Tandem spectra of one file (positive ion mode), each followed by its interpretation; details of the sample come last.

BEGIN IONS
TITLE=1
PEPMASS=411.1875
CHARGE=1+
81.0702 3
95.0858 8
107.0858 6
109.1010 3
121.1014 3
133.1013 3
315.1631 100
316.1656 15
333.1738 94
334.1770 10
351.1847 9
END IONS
By mass alone: 107.0858 C8H11+, 95.0858 C7H11+. tR 5.3 min.

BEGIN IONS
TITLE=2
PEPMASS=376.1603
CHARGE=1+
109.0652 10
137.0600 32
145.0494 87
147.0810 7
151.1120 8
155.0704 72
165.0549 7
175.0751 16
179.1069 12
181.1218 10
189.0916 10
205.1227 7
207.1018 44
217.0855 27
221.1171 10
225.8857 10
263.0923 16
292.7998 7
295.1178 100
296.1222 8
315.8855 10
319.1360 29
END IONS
By mass alone: 155.0704 C8H11O3+, 151.1120 C10H15O+, 137.0600 C8H9O2+, 109.0652 C7H9O+. tR 1.5 min.

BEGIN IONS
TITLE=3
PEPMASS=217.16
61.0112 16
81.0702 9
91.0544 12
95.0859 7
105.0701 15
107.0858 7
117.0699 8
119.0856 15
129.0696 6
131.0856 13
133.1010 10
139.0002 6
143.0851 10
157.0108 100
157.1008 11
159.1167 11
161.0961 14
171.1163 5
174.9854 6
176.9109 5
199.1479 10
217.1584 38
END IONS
By mass alone: 159.1167 C12H15+, 131.0856 C10H11+, 129.0696 C10H9+, 119.0856 C9H11+, 117.0699 C9H9+, 107.0858 C8H11+, 105.0701 C8H9+, 95.0859 C7H11+, 91.0544 C7H7+, 81.0702 C6H9+. tR 4.1 min.

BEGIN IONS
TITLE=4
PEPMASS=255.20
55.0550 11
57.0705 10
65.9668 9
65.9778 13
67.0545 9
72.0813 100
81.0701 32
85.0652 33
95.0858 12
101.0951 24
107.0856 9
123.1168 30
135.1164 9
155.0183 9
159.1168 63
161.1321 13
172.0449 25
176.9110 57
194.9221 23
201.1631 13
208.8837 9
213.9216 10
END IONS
No annotation. tR 3.1 min.

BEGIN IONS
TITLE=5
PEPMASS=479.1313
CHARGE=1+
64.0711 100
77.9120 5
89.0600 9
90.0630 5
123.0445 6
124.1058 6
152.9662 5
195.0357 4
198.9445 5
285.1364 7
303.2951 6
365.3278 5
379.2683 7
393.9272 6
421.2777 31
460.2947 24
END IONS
By mass alone: 123.0445 C7H7O2+, 89.0600 C4H9O2+. tR 1.8 min.

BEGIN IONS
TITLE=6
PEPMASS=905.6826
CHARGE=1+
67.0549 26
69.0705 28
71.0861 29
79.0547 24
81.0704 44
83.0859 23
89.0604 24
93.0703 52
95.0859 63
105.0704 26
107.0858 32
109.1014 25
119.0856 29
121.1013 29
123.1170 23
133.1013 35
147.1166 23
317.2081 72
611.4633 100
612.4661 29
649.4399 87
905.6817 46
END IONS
By mass alone: 147.1166 C11H15+, 123.1170 C9H15+, 119.0856 C9H11+, 109.1014 C8H13+, 107.0858 C8H11+, 105.0704 C8H9+, 95.0859 C7H11+, 93.0703 C7H9+, 83.0859 C6H11+, 81.0704 C6H9+, 79.0547 C6H7+, 71.0861 C5H11+. tR 10.5 min.

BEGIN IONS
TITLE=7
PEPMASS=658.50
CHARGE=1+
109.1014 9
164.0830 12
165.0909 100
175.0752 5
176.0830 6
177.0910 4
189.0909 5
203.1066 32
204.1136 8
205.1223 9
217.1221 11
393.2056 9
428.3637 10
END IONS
By mass alone: 109.1014 C8H13+. tR 10.8 min.

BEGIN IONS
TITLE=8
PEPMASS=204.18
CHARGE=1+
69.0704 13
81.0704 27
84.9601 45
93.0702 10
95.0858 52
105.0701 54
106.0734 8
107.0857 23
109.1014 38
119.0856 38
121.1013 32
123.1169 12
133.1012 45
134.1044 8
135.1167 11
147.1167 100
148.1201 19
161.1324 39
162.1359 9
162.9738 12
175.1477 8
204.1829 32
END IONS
Unknown. tR 3.0 min.

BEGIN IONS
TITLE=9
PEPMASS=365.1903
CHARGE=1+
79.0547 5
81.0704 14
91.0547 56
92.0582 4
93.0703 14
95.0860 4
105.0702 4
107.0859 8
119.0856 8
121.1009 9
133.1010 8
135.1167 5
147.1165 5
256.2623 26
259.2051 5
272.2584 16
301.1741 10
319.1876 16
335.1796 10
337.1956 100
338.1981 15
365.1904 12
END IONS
By mass alone: 119.0856 C9H11+, 107.0859 C8H11+, 93.0703 C7H9+, 91.0547 C7H7+, 81.0704 C6H9+, 79.0547 C6H7+. Commonly read as 91.0547 (benzyl or tropylium), though other structures fit. tR 5.3 min.

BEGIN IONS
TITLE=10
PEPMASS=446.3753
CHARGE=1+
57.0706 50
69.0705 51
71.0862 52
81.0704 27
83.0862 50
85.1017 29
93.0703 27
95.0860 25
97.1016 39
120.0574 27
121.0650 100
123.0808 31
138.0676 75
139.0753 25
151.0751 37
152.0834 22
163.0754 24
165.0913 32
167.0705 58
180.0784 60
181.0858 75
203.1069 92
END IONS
By mass alone: 167.0705 C9H11O3+, 165.0913 C10H13O2+, 123.0808 C8H11O+, 121.0650 C8H9O+, 97.1016 C7H13+, 95.0860 C7H11+, 93.0703 C7H9+, 85.1017 C6H13+, 81.0704 C6H9+, 69.0705 C5H9+. tR 10.4 min.

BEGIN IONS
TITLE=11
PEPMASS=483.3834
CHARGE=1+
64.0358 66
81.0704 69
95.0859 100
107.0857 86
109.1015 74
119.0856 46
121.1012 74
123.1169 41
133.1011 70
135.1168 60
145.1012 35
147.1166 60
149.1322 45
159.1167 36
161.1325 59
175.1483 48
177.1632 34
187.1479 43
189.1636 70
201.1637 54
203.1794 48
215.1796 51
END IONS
By mass alone: 161.1325 C12H17+, 159.1167 C12H15+, 149.1322 C11H17+, 147.1166 C11H15+, 145.1012 C11H13+, 123.1169 C9H15+, 119.0856 C9H11+, 109.1015 C8H13+, 107.0857 C8H11+, 95.0859 C7H11+, 81.0704 C6H9+. tR 6.5 min.

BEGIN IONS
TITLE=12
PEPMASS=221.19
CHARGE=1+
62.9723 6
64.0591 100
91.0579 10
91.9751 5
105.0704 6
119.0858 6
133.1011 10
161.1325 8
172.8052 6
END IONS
By mass alone: 161.1325 C12H17+, 119.0858 C9H11+, 105.0704 C8H9+. tR 0.5 min.

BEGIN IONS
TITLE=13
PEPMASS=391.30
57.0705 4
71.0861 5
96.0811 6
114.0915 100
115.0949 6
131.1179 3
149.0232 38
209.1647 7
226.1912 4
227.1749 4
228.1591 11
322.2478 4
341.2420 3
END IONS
By mass alone: 149.0232 C8H5O3+, 114.0915 C6H12NO+, 96.0811 C6H10N+. Commonly read as 149.0232 (phthalate), though other structures fit. tR 2.7 min.

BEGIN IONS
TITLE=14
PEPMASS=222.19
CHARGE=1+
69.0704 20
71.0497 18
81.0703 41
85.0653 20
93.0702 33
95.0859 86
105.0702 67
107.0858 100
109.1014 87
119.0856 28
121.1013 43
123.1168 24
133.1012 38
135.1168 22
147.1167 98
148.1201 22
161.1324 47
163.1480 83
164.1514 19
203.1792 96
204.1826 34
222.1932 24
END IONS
No confident match or formula. tR 3.0 min.

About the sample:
Organism or sample type: Euphorbiaceae
MS platform: Q-Exactive Plus
Preparation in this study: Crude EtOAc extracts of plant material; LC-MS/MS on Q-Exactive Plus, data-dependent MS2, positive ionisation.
Extract: ethyl acetate
Setting: New Caledonia
Method: Q-Exactive Plus, ddMS2, positive mode
Material: plant crude extract
Project: New Caledonian Euphorbiaceae part2
